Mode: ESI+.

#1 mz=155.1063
155.1064 42 C9H15O2+ (precursor)
137.0961 26 C9H13O+ (H2O lost)
137.0708 18
136.9894 16
127.1117 21 C8H15O+ (CO lost)
122.9739 26
113.0597 17 C6H9O2+ (C3H6 lost)
109.1012 100 C8H13+ (CH2O2 lost)
104.9634 40
98.9841 37
95.0855 41 C7H11+ (C2H4O2 lost)
90.9477 18
81.0698 15 C6H9+ (C3H6O2 lost)
67.0543 30 C5H7+ (C4H8O2 lost)
Assignment: Likely formula C9H14O2 ([M+H]+, ion C9H15O2+). Retention time: 269 s.

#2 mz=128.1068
128.1068 100 C7H14NO+ (precursor)
110.0598 6
100.9742 3
100.0756 11 C5H10NO+ (C2H4 lost)
86.0966 3 C5H12N+ (C2H2O lost)
83.0855 17 C6H11+ (CH3NO lost)
82.0650 8 C5H8N+ (C2H6O lost)
71.0856 4 C5H11+ (C2H3NO lost)
69.0334 6 C4H5O+ (C3H9N lost)
58.0653 4 C3H8N+ (C4H6O lost)
58.0289 6 C2H4NO+ (C5H10 lost)
55.0544 5 C4H7+ (C3H7NO lost)
Assignment: Likely formula C7H13NO ([M+H]+, ion C7H14NO+). Retention time: 270 s.

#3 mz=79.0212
79.0212 100 C2H7OS+ (precursor)
63.9978 54
62.0186 5
61.0107 20 C2H5S+ (H2O lost)
Assignment: C2H6OS, seen as [M+H]+; assigned to Dimethyl sulfoxide, C[S+](C)[O-]. Retention time: 272 s.
Structure candidates for C2H6OS [M+H]+, most likely first: Dimethyl sulfoxide, C[S+](C)[O-] (0.90); not listed (0.10)

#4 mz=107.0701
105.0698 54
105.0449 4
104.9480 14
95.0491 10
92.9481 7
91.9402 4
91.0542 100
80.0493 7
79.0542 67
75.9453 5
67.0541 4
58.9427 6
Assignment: Ion formula probably C4H11O3+. The call may need more than this one scan. Retention time: 272 s.

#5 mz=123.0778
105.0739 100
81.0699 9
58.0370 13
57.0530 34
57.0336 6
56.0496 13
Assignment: Fragments with one fitting formula: 81.0699 C6H9+, 57.0336 C3H5O+, 56.0496 C3H6N+. Formula: undetermined. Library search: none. Retention time: 272 s.

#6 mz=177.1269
177.1272 100 C12H17O+ (precursor)
159.1167 11 C12H15+ (H2O lost)
159.0801 8
149.1323 2 C11H17+ (CO lost)
149.0961 4 C10H13O+ (C2H4 lost)
149.0232 23
135.1168 2 C10H15+ (C2H2O lost)
135.0802 3 C9H11O+ (C3H6 lost)
131.0855 4 C10H11+ (C2H6O lost)
121.1011 6 C9H13+ (C3H4O lost)
119.0854 3 C9H11+ (C3H6O lost)
117.0698 3 C9H9+ (C3H8O lost)
107.0854 5 C8H11+ (C4H6O lost)
59.0493 13 C3H7O+
Assignment: The ion is C12H17O+. Retention time: 272 s.

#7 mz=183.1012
183.1016 26 C10H15O3+ (precursor)
165.0909 18 C10H13O2+ (H2O lost)
155.0468 21
137.0961 12 C9H13O+ (CH2O2 lost)
127.0153 69
123.0802 13 C8H11O+ (C2H4O2 lost)
121.0647 100 C8H9O+ (C2H6O2 lost)
109.1013 11 C8H13+ (C2H2O3 lost)
105.0335 25 C7H5O+ (C3H10O2 lost)
98.9842 74
95.0853 11 C7H11+ (C3H4O3 lost)
95.0492 17 C6H7O+ (C4H8O2 lost)
93.0699 28 C7H9+ (C3H6O3 lost)
89.0597 26 C4H9O2+ (C6H6O lost)
Assignment: Likely formula C10H14O3 ([M+H]+, ion C10H15O3+). Retention time: 273 s.
Structure candidates for C10H14O3 [M+H]+, most likely first: 2-(2-phenoxyethoxy)ethanol, OCCOCCOc1ccccc1 (0.23); not listed (0.77)

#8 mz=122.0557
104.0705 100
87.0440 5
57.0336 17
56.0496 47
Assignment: Fragments with one fitting formula: 56.0496 C3H6N+. Formula: undetermined. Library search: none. Retention time: 273 s.

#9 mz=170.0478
170.0480 100 C4H12NO4S+ (precursor)
159.0129 3
152.0375 63 C4H10NO3S+ (H2O lost)
134.0269 3 C4H8NO2S+ (2 H2O lost)
108.0113 8 C2H6NO2S+ (C2H6O2 lost)
70.0651 8 C4H8N+ (H4O4S lost)
Assignment: Tentatively 2-(2-hydroxyethylamino)ethanesulfonic acid, O=S(=O)(O)CCNCCO (C4H11NO4S, [M+H]+). Class: Organic sulfonic acids and derivatives. Retention time: 273 s.
Structure candidates for C4H11NO4S [M+H]+, most likely first: 2-(2-hydroxyethylamino)ethanesulfonic acid, O=S(=O)(O)CCNCCO (0.58); not listed (0.42)

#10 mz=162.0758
162.0759 80 C6H12NO4+ (precursor)
144.0654 74 C6H10NO3+ (H2O lost)
134.0810 100 C5H12NO3+ (CO lost)
134.0682 33
133.0646 9
121.9499 8
116.0702 16 C5H10NO2+ (CH2O2 lost)
114.0549 21 C5H8NO2+ (CH4O2 lost)
104.0705 6 C4H10NO2+ (C2H2O2 lost)
103.9393 5
88.0393 9 C3H6NO2+ (C3H6O2 lost)
86.0600 14 C4H8NO+ (C2H4O3 lost)
72.0443 6 C3H6NO+ (C3H6O3 lost)
56.0497 7 C3H6N+
Assignment: Likely formula C6H11NO4 ([M+H]+, ion C6H12NO4+). Retention time: 273 s.

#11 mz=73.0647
73.0648 94 C4H9O+ (precursor)
55.0544 100 C4H7+ (H2O lost)
53.0024 6
Assignment: Likely formula C4H8O ([M+H]+, ion C4H9O+). Class: Organooxygen compounds. Retention time: 273 s.
Structure candidates for C4H8O [M+H]+, most likely first: Butanone, CCC(C)=O (0.47); 2-methylpropanal, CC(C)C=O (0.11); not listed (0.42)

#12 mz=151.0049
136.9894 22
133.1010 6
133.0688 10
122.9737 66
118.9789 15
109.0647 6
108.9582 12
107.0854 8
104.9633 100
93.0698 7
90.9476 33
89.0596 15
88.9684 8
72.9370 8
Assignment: Likely inorganic or metal-containing ion. Retention time: 274 s.

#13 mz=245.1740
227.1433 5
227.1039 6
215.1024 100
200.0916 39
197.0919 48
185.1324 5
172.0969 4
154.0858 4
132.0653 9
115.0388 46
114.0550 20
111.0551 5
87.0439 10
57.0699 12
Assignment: Ion formula probably C13H25O4+. A better scan would help confirm this. Some main peaks are unassigned, so the spectrum may be mixed. Retention time: 275 s.

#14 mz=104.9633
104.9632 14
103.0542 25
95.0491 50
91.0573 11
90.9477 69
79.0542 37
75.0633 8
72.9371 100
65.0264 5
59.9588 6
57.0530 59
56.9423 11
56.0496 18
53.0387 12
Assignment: Probably not a sample metabolite as such: iron adduct ion, FeCH5O2+. Retention time: 275 s.

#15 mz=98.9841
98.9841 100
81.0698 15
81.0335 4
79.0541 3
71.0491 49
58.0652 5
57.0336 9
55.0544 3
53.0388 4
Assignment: Formula: undetermined. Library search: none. Retention time: 276 s.

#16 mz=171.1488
171.1491 100 C9H19N2O+ (precursor)
157.0178 38
153.0909 3
143.0021 2
128.9863 3
125.0962 4 C8H13O+ (CH6N2 lost)
114.9708 2
89.0709 43 C3H9N2O+ (C6H10 lost)
87.0441 2
83.0854 5 C6H11+ (C3H8N2O lost)
73.0284 4
72.0444 17 C3H6NO+ (C6H13N lost)
69.0699 3 C5H9+
57.0700 6 C4H9+
Assignment: [M+H]+ of C9H18N2O; a weak lead is 3-Cyclohexyl-1,1-dimethylurea, CN(C)C(=O)NC1CCCCC1 or something close to it. Retention time: 276 s.
Structure candidates for C9H18N2O [M+H]+, most likely first: 3-Cyclohexyl-1,1-dimethylurea, CN(C)C(=O)NC1CCCCC1 (0.29); not listed (0.71)

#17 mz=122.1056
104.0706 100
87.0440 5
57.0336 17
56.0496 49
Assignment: Formula: undetermined. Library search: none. Retention time: 276 s.

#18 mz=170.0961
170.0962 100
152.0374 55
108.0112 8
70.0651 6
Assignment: Probably not a sample metabolite as such: calcium adduct ion, CaC6H16N3+. Retention time: 278 s.

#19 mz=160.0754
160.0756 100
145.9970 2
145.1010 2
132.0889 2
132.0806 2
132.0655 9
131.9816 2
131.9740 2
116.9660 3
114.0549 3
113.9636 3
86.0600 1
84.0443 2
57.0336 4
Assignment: Ion formula probably C10H10NO+. The call may need more than this one scan. Retention time: 281 s.

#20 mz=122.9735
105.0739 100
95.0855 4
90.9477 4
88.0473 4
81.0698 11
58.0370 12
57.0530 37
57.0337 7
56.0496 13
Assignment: Formula: undetermined. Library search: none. Retention time: 283 s.

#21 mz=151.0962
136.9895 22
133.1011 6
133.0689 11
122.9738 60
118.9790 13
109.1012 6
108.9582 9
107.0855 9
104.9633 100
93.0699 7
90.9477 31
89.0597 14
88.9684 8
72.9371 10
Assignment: Likely formula C6H14O4 ([M+H]+, ion C6H15O4+). Some main peaks are unassigned, so the spectrum may be mixed. Retention time: 283 s.

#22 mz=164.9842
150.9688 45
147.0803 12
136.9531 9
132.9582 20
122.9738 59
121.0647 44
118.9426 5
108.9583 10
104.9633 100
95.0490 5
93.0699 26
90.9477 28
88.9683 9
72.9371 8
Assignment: Probably not a sample metabolite as such: iron adduct ion, FeC3H9O4+. Retention time: 284 s.

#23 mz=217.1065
217.1066 84 C10H17O5+ (precursor)
199.0965 10 C10H15O4+ (H2O lost)
173.0807 68 C8H13O4+ (C2H4O lost)
155.0702 100 C8H11O3+ (C2H6O2 lost)
129.0545 13 C6H9O3+ (C4H8O2 lost)
111.0440 37 C6H7O2+
101.0597 7 C5H9O2+
89.0597 14 C4H9O2+
85.0648 5 C5H9O+
83.0855 5 C6H11+
83.0491 5 C5H7O+
Assignment: [M+H]+ of C10H16O5; a weak lead is Lactone G (AA-DEG), O=C1CCCCC(=O)OCCOCCO1 or something close to it. Retention time: 284 s.
Structure candidates, most likely first: Lactone G (AA-DEG), O=C1CCCCC(=O)OCCOCCO1 as [M+H]+ (0.32); bis(2-hydroxyethyl) hexanedioate, O=C(CCCCC(=O)OCCO)OCCO as [M+H-H2O]+ (0.07); 6-[2-(2-hydroxyethoxy)ethoxy]-6-oxohexanoic acid, O=C(O)CCCCC(=O)OCCOCCO as [M+H-H2O]+ (0.06); not listed (0.55)

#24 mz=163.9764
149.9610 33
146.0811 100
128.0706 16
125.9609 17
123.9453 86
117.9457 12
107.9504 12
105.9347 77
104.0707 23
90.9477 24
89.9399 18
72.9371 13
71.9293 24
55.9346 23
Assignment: Likely inorganic or metal-containing ion. Retention time: 285 s.

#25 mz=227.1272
227.1257 5 C12H19O4+ (precursor)
165.0908 10 C10H13O2+ (C2H6O2 lost)
135.1170 5 C10H15+ (C2H4O4 lost)
121.0647 100 C8H9O+
109.1011 4 C8H13+
95.0855 7 C7H11+
95.0492 4 C6H7O+
93.0698 22 C7H9+
91.0543 6 C7H7+
89.0597 32 C4H9O2+
81.0700 4 C6H9+
Assignment: Likely formula C12H18O4 ([M+H]+, ion C12H19O4+). Retention time: 287 s.
Structure candidates for C12H18O4 [M+H]+, most likely first: 2-[2-(2-phenoxyethoxy)ethoxy]ethanol, OCCOCCOCCOc1ccccc1 (0.43); not listed (0.57)

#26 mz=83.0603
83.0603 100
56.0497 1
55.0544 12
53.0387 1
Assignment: Likely formula C4H6N2 ([M+H]+, ion C4H7N2+). Retention time: 287 s.

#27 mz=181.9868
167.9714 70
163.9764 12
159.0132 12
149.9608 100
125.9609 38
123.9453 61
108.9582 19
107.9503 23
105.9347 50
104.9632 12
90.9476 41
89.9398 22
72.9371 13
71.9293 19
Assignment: Likely inorganic or metal-containing ion. Retention time: 289 s.

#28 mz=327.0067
294.9803 5 C8H15Cl3O3P+ (CH4O lost)
174.9920 19
100.0756 8
98.9841 100
Assignment: Ion formula probably C9H19Cl3O4P+. A better scan would help confirm this. Retention time: 289 s.
Structure candidates for C9H18Cl3O4P [M+H]+, most likely first: Tris(1-chloro-2-propyl)phosphate, CC(CCl)OP(=O)(OC(C)CCl)OC(C)CCl (0.20); bis(1-chloropropan-2-yl) 2-chloropropyl phosphate, CC(Cl)COP(=O)(OC(C)CCl)OC(C)CCl (0.03); Tris(2-chloropropyl) phosphate, CC(Cl)COP(=O)(OCC(C)Cl)OCC(C)Cl (0.03); not listed (0.74)

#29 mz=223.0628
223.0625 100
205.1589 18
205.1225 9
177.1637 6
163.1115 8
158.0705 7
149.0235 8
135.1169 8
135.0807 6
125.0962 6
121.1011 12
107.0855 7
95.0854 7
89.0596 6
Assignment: Fragments with one fitting formula: 107.0855 C8H11+, 95.0854 C7H11+, 89.0596 C4H9O2+. Commonly read as 89.0596 (polyethylene glycol unit), though other structures fit. Formula: undetermined. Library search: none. Retention time: 289 s.

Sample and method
Mass spectrometer: Q Exactive HF
Extract: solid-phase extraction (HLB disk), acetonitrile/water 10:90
Method: LC-HRMS Q Exactive HF, positive mode
Setting: river, Luxembourg monitoring
Material: river surface water
Data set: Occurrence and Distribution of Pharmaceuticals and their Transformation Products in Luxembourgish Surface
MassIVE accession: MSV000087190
